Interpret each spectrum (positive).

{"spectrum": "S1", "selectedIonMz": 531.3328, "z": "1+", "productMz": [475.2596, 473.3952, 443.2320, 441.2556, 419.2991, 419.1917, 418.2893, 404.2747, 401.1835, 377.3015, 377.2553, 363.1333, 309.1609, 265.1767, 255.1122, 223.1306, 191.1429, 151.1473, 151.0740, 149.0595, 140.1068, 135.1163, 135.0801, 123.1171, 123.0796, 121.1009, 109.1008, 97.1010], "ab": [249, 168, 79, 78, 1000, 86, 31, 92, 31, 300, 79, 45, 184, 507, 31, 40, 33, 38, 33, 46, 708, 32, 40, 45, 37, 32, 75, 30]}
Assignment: Small ions: 140.1068 C8H14NO+, 109.1008 C8H13+. RT = 26.3 min

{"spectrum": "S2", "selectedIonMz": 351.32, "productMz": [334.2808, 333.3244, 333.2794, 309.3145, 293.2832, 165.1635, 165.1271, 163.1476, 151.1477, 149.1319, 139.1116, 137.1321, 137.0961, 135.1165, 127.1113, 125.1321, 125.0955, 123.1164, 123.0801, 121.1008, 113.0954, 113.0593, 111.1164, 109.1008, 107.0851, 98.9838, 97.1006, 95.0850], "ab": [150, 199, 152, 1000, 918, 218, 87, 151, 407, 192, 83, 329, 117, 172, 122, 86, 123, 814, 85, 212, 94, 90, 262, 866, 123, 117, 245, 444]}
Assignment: Small ions: 151.1477 C11H19+, 137.1321 C10H17+, 123.1164 C9H15+, 109.1008 C8H13+, 95.0850 C7H11+. RT = 25.9 min

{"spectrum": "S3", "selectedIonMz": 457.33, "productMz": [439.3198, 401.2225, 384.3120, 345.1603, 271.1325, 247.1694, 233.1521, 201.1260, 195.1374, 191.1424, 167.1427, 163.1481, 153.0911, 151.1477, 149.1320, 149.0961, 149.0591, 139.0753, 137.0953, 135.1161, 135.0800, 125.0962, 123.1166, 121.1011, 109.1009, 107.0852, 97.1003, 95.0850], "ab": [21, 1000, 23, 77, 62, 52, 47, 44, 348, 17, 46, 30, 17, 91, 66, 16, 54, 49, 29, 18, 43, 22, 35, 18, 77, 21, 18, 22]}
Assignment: Small ions: 151.1477 C11H19+, 149.1320 C11H17+, 109.1009 C8H13+. RT = 26.8 min

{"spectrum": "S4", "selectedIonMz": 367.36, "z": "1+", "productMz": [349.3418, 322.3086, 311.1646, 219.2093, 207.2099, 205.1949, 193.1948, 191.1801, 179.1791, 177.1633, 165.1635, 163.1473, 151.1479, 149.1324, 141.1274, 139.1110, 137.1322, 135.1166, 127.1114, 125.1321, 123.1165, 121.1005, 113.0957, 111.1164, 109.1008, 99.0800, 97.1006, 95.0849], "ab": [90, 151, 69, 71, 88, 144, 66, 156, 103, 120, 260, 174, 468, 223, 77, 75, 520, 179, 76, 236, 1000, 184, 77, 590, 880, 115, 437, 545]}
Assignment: Small ions: 137.1322 C10H17+, 123.1165 C9H15+, 111.1164 C8H15+, 109.1008 C8H13+, 95.0849 C7H11+. RT = 26.8 min

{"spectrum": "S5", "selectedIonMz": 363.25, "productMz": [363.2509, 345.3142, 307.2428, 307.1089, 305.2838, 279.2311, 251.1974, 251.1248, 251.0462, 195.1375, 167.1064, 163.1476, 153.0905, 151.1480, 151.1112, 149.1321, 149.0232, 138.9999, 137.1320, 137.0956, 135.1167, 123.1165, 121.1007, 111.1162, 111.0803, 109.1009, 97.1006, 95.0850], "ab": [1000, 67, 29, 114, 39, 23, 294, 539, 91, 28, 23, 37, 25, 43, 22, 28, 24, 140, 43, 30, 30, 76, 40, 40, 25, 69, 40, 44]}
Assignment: Small ions: 151.1480 C11H19+, 137.1320 C10H17+, 123.1165 C9H15+, 109.1009 C8H13+, 95.0850 C7H11+. RT = 27.9 min

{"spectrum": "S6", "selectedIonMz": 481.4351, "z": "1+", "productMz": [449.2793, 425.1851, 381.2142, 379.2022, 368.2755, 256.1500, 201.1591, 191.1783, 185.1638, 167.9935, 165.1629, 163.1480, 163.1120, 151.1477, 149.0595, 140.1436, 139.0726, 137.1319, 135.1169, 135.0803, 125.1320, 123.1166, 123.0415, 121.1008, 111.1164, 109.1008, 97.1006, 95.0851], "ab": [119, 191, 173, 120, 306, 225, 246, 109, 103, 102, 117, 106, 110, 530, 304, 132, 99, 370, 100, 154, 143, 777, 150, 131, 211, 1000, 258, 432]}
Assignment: Small ions: 151.1477 C11H19+, 137.1319 C10H17+, 123.1166 C9H15+, 109.1008 C8H13+, 95.0851 C7H11+. RT = 25.8 min

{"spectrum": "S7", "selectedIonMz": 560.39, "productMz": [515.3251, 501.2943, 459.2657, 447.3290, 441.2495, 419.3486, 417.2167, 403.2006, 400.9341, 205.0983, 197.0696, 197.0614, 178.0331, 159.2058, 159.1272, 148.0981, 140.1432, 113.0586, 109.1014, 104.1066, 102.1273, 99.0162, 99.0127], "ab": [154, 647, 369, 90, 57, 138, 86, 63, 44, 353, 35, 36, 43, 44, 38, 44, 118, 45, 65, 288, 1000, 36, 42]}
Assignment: Small ions: 140.1432 C9H18N+, 109.1014 C8H13+, 104.1066 C5H14NO+, 102.1273 C6H16N+. RT = 26.5 min

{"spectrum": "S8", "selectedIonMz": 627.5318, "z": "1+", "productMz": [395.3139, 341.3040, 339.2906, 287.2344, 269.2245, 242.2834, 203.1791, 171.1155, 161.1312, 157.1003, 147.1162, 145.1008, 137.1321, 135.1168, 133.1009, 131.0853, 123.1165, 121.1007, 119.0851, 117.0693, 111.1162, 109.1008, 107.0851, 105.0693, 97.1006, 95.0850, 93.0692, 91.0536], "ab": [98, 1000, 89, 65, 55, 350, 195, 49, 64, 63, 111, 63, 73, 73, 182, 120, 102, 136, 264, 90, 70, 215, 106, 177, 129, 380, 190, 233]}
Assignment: Small ions: 119.0851 C9H11+, 109.1008 C8H13+, 95.0850 C7H11+, 93.0692 C7H9+, 91.0536 C7H7+. RT = 25.7 min

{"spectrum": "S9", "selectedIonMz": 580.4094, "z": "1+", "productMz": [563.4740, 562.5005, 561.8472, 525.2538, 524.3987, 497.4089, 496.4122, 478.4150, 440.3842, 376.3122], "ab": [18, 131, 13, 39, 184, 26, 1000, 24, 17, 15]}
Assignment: Not annotated. RT = 25.9 min

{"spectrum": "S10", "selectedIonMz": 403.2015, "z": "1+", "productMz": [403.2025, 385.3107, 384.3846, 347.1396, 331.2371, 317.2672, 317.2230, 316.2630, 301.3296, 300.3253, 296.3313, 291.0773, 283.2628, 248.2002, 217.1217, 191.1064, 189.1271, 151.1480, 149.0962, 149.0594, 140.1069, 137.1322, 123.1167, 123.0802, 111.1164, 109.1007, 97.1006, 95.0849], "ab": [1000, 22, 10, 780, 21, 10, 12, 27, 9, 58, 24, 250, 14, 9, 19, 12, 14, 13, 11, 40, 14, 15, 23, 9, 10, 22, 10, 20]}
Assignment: No confident match or formula. RT = 26.7 min

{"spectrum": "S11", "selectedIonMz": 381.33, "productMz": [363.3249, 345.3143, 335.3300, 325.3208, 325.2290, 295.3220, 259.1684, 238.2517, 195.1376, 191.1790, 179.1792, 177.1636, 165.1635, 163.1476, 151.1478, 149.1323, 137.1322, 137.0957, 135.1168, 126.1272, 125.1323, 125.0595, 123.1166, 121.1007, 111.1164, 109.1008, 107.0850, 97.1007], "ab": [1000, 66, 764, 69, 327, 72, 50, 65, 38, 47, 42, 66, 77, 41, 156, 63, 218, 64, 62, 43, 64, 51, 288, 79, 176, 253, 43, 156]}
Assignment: Small ions: 137.1322 C10H17+, 123.1166 C9H15+, 111.1164 C8H15+, 109.1008 C8H13+, 97.1007 C7H13+. RT = 27.0 min

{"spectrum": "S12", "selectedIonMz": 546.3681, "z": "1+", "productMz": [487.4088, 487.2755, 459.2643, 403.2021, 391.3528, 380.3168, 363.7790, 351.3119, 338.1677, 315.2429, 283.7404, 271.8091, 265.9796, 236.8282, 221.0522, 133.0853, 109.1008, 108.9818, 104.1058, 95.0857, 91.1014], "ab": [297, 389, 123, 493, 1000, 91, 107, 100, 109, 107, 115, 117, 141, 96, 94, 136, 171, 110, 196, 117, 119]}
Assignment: Small ions: 109.1008 C8H13+, 95.0857 C7H11+. RT = 27.5 min

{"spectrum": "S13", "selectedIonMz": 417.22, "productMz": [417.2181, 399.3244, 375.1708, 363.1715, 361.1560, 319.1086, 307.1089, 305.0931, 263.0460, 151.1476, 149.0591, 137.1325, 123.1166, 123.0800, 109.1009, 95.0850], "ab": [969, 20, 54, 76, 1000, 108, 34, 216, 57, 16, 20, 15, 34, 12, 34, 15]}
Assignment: Unassigned. RT = 27.8 min

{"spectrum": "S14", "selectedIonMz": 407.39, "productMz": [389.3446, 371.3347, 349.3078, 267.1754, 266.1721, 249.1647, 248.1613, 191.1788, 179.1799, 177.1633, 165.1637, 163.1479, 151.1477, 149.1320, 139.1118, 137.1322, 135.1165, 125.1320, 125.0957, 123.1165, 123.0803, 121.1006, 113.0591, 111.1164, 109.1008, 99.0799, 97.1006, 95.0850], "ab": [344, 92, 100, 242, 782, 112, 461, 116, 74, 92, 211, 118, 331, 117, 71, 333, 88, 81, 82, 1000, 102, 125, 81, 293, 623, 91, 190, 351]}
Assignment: Small ions: 151.1477 C11H19+, 137.1322 C10H17+, 123.1165 C9H15+, 109.1008 C8H13+, 95.0850 C7H11+. RT = 26.8 min

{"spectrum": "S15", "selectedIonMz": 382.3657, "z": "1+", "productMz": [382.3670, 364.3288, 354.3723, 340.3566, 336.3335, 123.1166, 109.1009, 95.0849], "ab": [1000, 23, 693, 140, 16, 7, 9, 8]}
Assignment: No confident match or formula. RT = 26.6 min

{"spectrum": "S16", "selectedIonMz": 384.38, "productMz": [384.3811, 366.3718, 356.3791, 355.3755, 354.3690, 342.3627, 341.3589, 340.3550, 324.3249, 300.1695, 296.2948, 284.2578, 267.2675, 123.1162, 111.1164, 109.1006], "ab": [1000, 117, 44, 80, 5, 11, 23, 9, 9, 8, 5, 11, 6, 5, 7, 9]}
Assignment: Small ions: 111.1164 C8H15+, 109.1006 C8H13+. RT = 26.9 min

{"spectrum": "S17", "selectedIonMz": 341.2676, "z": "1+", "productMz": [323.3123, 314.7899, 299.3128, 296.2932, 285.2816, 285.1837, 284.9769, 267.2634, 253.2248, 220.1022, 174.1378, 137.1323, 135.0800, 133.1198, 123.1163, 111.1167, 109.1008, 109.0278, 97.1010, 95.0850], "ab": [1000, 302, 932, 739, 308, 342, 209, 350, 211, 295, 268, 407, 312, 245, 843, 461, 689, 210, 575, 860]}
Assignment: Small ions: 123.1163 C9H15+, 111.1167 C8H15+, 109.1008 C8H13+, 97.1010 C7H13+, 95.0850 C7H11+. RT = 27.4 min

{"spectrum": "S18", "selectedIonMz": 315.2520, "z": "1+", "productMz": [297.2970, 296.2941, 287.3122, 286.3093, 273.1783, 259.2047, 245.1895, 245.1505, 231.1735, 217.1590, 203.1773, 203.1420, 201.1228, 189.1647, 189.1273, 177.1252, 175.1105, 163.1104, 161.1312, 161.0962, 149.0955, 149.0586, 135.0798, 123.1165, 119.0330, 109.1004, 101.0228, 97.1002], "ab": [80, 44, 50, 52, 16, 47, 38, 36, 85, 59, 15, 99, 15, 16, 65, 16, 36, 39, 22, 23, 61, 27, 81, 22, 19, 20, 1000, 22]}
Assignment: Small ions: 101.0228 C4H5O3+. RT = 26.1 min

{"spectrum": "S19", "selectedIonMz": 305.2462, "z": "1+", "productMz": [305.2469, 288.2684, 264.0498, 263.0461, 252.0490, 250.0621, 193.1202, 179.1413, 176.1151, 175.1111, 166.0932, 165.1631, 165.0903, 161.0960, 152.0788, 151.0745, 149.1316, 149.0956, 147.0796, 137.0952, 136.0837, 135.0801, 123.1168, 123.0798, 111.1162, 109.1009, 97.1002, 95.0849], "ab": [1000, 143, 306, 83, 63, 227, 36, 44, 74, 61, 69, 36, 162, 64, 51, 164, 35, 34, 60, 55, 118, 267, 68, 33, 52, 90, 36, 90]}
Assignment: Small ions: 135.0801 C9H11O+, 123.1168 C9H15+, 111.1162 C8H15+, 109.1009 C8H13+, 95.0849 C7H11+. RT = 27.3 min

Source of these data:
Sample origin: Homo sapiens
Acquired on: LTQ Orbitrap Velos
This injection: extract: MPLEx chloroform phase (lipids); treatment: mock infection; time: 24 h; material: primary human microvascular endothelial cells; method: lipidomics, positive mode, HSS T3 column, LTQ Orbitrap Velos
Title: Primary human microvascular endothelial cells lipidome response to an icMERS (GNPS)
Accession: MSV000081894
